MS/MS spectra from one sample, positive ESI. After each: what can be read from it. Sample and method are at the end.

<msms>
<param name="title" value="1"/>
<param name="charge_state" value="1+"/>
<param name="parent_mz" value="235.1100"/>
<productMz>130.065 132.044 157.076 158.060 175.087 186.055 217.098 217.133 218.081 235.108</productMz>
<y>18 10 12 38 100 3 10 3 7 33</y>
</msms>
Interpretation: Ion C12H15N2O3+, likely [M+H]+ of C12H14N2O3; structure open. Confidence 0.87. It comes off at 2.9 min.
Peaks: 130.065 C9H8N+ | 132.044 C8H6NO+ | 157.076 C10H9N2+ (loss of C2H6O3) | 158.060 C10H8NO+ (loss of C2H7NO2) | 175.087 C10H11N2O+ (loss of C2H4O2) | 217.098 C12H13N2O2+ (loss of H2O) | 218.081 C12H12NO3+ (loss of NH3) | 235.108 C12H15N2O3+ (precursor)

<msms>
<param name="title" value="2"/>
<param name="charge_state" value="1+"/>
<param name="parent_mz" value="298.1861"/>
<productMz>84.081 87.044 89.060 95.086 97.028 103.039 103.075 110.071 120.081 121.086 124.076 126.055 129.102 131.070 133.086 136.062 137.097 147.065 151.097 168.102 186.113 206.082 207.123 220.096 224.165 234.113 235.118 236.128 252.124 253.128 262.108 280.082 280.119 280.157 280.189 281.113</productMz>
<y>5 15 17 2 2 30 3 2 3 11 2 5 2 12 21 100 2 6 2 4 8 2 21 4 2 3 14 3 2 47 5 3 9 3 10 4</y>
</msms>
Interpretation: Ion C12H28NO7+, likely [M+NH4]+ of C12H24O7; structure open. Confidence 0.77. It comes off at 2.5 min.
Candidates for C12H24O7 [M+NH4]+, with the chance of each: CCOC(=O)COCCOCCOCCOCCO: 26% | something else: 74%
Peaks: 87.044 C4H7O2+ | 89.060 C4H9O2+ | 103.039 C4H7O3+ | 121.086 C5H13O3+ | 131.070 C6H11O3+ | 133.086 C6H13O3+ | 147.065 C6H11O4+ | 168.102 C9H14NO2+ | 186.113 C9H16NO3+ | 207.123 C9H19O5+ (loss of C3H9NO2) | 235.118 C10H19O6+ (loss of C2H9NO) | 253.128 C10H21O7+ (loss of C2H7N)

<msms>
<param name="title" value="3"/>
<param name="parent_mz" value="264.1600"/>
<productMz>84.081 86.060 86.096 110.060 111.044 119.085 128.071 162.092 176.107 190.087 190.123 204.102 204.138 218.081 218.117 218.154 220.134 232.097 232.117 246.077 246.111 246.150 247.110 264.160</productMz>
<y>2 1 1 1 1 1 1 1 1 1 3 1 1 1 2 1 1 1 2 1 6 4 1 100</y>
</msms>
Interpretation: Best ion formula, uncertain: C15H22NO3+. Confidence 0.81. It comes off at 2.4 min.
Peaks: 84.081 C5H10N+ | 86.060 C4H8NO+ | 86.096 C5H12N+ | 110.060 C6H8NO+ | 111.044 C6H7O2+ | 119.085 C9H11+ | 128.071 C6H10NO2+ | 162.092 C10H12NO+ | 176.107 C11H14NO+ (loss of C4H8O2) | 190.087 C11H12NO2+ (loss of C4H10O) | 190.123 C12H16NO+ (loss of C3H6O2) | 204.102 C12H14NO2+ (loss of C3H8O) | 204.138 C13H18NO+ (loss of C2H4O2) | 218.117 C13H16NO2+ (loss of C2H6O) | 218.154 C14H20NO+ (loss of CH2O2) | 220.134 C13H18NO2+ (loss of C2H4O) | 264.160 C15H22NO3+ (precursor)

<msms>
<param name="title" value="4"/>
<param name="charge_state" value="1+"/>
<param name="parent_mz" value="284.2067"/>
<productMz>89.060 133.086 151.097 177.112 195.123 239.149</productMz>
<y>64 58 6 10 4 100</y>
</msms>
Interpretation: Tentatively 3,6,9,12,15-Pentaoxaheptadecan-1-ol, CCOCCOCCOCCOCCOCCO (C12H26O6, [M+NH4]+). Class: Organooxygen compounds. Confidence 0.55. It comes off at 2.3 min.
Candidates for C12H26O6 [M+NH4]+, with the chance of each: 3,6,9,12,15-Pentaoxaheptadecan-1-ol, CCOCCOCCOCCOCCOCCO: 55% | something else: 45%
Peaks: 89.060 C4H9O2+ | 133.086 C6H13O3+ | 151.097 C6H15O4+ | 195.123 C8H19O5+ (loss of C4H11NO) | 239.149 C10H23O6+ (loss of C2H7N)

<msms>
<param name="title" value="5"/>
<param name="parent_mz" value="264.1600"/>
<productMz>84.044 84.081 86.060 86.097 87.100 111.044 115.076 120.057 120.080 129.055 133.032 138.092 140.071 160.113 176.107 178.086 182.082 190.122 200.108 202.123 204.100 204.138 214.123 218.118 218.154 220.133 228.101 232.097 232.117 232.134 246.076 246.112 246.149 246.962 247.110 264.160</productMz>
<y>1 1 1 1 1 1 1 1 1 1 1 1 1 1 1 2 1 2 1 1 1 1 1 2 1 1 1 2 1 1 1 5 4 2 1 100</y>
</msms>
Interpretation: Ion formula C15H22NO3+; adduct and structure open. Confidence 0.91. It comes off at 2.7 min.
Peaks: 84.044 C4H6NO+ | 84.081 C5H10N+ | 86.060 C4H8NO+ | 86.097 C5H12N+ | 111.044 C6H7O2+ | 115.076 C6H11O2+ | 120.057 C8H8O+• | 120.080 C8H10N+ | 129.055 C6H9O3+ | 138.092 C8H12NO+ | 140.071 C7H10NO2+ | 160.113 C11H14N+ | 176.107 C11H14NO+ (loss of C4H8O2) | 178.086 C10H12NO2+ (loss of C5H10O) | 182.082 C9H12NO3+ (loss of C6H10) | 190.122 C12H16NO+ (loss of C3H6O2) | 200.108 C13H14NO+ (loss of C2H8O2) | 202.123 C13H16NO+ (loss of C2H6O2) | 204.138 C13H18NO+ (loss of C2H4O2) | 214.123 C14H16NO+ (loss of CH6O2) | 218.118 C13H16NO2+ (loss of C2H6O) | 218.154 C14H20NO+ (loss of CH2O2) | 220.133 C13H18NO2+ (loss of C2H4O) | 232.134 C14H18NO2+ (loss of CH4O) | 246.149 C15H20NO2+ (loss of H2O) | 264.160 C15H22NO3+ (precursor)

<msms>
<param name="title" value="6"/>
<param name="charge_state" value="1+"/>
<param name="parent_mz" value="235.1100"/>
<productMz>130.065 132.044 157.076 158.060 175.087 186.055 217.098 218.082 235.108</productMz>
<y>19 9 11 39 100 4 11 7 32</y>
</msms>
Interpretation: Ion C12H15N2O3+, likely [M+H]+ of C12H14N2O3; structure open. Confidence 0.87. It comes off at 2.8 min.
Peaks: 130.065 C9H8N+ | 132.044 C8H6NO+ | 157.076 C10H9N2+ (loss of C2H6O3) | 158.060 C10H8NO+ (loss of C2H7NO2) | 175.087 C10H11N2O+ (loss of C2H4O2) | 217.098 C12H13N2O2+ (loss of H2O) | 218.082 C12H12NO3+ (loss of NH3) | 235.108 C12H15N2O3+ (precursor)

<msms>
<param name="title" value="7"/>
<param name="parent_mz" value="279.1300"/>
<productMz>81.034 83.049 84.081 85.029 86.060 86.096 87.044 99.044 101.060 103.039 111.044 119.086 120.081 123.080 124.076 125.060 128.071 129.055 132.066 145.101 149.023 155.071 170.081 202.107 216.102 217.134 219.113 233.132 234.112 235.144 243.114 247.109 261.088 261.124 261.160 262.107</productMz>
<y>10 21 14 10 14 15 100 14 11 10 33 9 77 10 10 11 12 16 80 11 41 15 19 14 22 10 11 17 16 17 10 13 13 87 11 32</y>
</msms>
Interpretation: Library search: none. No formula scored well. Small ions: 170.081 C8H12NO3+, 132.066 C5H10NO3+, 128.071 C6H10NO2+, 125.060 C7H9O2+, 124.076 C7H10NO+, 123.080 C8H11O+, 120.081 C8H10N+, 119.086 C9H11+, 111.044 C6H7O2+, 103.039 C4H7O3+, 101.060 C5H9O2+, 99.044 C5H7O2+, 87.044 C4H7O2+, 86.096 C5H12N+, 86.060 C4H8NO+, 85.029 C4H5O2+, 84.081 C5H10N+, 83.049 C5H7O+, 81.034 C5H5O+. It comes off at 2.3 min.

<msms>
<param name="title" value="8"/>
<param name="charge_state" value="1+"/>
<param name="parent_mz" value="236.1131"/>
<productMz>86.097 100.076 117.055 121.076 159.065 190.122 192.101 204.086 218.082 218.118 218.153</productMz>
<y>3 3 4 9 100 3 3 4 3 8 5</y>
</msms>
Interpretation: Likely triacetin, CC(=O)OCC(COC(C)=O)OC(C)=O (C9H14O6, [M+NH4]+). Confidence 0.80. It comes off at 2.4 min.
Candidates for C9H14O6 [M+NH4]+, with the chance of each: triacetin, CC(=O)OCC(COC(C)=O)OC(C)=O: 80% | 1,1-diacetyloxypropan-2-yl acetate, CC(=O)OC(C)C(OC(C)=O)OC(C)=O: 4% | something else: 16%
Peaks: 117.055 C5H9O3+ | 159.065 C7H11O4+ (loss of C2H7NO2)

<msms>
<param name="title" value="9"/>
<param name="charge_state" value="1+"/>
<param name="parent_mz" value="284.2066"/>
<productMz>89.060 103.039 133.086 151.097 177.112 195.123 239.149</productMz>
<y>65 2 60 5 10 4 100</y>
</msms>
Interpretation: Tentatively 3,6,9,12,15-Pentaoxaheptadecan-1-ol, CCOCCOCCOCCOCCOCCO (C12H26O6, [M+NH4]+). Class: Organooxygen compounds. Confidence 0.55. It comes off at 2.4 min.
Candidates for C12H26O6 [M+NH4]+, with the chance of each: 3,6,9,12,15-Pentaoxaheptadecan-1-ol, CCOCCOCCOCCOCCOCCO: 55% | something else: 45%
Peaks: 89.060 C4H9O2+ | 133.086 C6H13O3+ | 151.097 C6H15O4+ | 195.123 C8H19O5+ (loss of C4H11NO) | 239.149 C10H23O6+ (loss of C2H7N)

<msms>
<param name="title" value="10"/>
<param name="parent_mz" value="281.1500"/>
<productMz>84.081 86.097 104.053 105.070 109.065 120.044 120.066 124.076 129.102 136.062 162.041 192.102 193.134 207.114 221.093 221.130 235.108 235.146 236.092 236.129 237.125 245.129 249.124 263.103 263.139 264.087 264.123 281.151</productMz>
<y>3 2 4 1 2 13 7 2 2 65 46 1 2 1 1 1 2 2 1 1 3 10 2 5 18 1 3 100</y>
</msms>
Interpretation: Ion formula C14H21N2O4+; adduct and structure open. A better scan would help confirm this. It comes off at 2.3 min.

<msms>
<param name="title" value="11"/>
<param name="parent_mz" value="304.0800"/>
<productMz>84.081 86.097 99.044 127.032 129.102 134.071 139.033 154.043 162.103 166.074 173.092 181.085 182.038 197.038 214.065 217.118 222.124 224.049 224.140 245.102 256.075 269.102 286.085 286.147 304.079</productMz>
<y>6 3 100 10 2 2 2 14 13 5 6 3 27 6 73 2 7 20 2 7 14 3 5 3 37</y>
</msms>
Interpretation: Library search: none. No formula scored well. Small ions: 173.092 C7H13N2O3+, 99.044 C5H7O2+, 84.081 C5H10N+. It comes off at 2.8 min.

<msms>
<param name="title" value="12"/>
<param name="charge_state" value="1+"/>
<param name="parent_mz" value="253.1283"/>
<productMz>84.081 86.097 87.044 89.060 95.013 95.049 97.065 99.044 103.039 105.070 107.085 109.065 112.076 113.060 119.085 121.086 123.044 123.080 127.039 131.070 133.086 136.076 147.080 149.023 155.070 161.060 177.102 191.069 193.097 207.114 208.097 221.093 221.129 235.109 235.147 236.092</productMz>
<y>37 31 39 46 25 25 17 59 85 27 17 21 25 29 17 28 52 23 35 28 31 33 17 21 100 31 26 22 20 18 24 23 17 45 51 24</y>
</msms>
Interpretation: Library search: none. No formula scored well. Neutral losses: C5H8O4 to 121.086. Small ions: 136.076 C8H10NO+, 133.086 C6H13O3+, 131.070 C6H11O3+, 121.086 C5H13O3+, 112.076 C6H10NO+, 103.039 C4H7O3+, 89.060 C4H9O2+, 87.044 C4H7O2+, 86.097 C5H12N+, 84.081 C5H10N+. It comes off at 2.5 min.

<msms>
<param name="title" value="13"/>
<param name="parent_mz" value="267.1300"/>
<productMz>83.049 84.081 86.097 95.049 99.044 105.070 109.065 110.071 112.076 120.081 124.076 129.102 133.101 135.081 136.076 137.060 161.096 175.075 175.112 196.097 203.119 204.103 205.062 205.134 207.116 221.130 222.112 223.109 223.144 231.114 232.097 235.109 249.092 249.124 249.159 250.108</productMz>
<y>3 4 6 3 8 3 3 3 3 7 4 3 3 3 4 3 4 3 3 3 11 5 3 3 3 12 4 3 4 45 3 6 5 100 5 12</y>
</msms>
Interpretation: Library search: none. No formula scored well. Small ions: 99.044 C5H7O2+, 86.097 C5H12N+. It comes off at 2.8 min.

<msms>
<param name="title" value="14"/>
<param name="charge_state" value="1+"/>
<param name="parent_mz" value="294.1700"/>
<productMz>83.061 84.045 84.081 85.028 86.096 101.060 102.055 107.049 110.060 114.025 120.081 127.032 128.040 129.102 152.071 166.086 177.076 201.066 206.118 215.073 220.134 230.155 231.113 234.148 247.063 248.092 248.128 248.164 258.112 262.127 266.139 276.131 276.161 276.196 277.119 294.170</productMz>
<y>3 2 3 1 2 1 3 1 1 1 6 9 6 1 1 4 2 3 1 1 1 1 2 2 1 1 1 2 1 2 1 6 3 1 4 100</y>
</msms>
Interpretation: Best ion formula, uncertain: C16H24NO4+. It comes off at 2.5 min.

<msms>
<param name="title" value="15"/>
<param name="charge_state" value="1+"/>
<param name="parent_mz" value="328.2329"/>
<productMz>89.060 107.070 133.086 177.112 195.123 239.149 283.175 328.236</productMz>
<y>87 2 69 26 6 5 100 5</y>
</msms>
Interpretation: Tentatively CCOCCOCCOCCOCCOCCOCCO (C14H30O7, [M+NH4]+). Class: Organooxygen compounds. Confidence 0.63. It comes off at 2.8 min.
Candidates for C14H30O7 [M+NH4]+, with the chance of each: CCOCCOCCOCCOCCOCCOCCO: 63% | something else: 37%
Peaks: 89.060 C4H9O2+ | 133.086 C6H13O3+ | 177.112 C8H17O4+ | 195.123 C8H19O5+ | 239.149 C10H23O6+ (loss of C4H11NO) | 283.175 C12H27O7+ (loss of C2H7N) | 328.236 C14H34NO7+ (precursor)

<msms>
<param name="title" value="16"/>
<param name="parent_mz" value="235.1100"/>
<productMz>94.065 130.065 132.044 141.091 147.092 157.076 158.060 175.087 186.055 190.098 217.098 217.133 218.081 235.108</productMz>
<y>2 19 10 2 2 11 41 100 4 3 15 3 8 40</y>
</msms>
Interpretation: Ion C12H15N2O3+, likely [M+H]+ of C12H14N2O3; structure open. Confidence 0.87. It comes off at 2.7 min.
Peaks: 130.065 C9H8N+ | 132.044 C8H6NO+ | 157.076 C10H9N2+ (loss of C2H6O3) | 158.060 C10H8NO+ (loss of C2H7NO2) | 175.087 C10H11N2O+ (loss of C2H4O2) | 217.098 C12H13N2O2+ (loss of H2O) | 218.081 C12H12NO3+ (loss of NH3) | 235.108 C12H15N2O3+ (precursor)

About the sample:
Source given for the study: environmental samples
MS platform: Q Exactive
Sample: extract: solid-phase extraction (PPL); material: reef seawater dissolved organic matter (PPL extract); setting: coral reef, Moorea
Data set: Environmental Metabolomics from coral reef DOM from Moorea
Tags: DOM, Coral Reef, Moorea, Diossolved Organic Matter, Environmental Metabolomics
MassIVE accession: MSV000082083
